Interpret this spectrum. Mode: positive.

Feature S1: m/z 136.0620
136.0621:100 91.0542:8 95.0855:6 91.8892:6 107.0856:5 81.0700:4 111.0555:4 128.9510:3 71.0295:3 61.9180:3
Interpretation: Best ion formula, uncertain: C5H6N5+. This scan alone may not settle the call. RT 4.5 min.

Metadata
MS platform: Q Exactive
Run type: blank
Data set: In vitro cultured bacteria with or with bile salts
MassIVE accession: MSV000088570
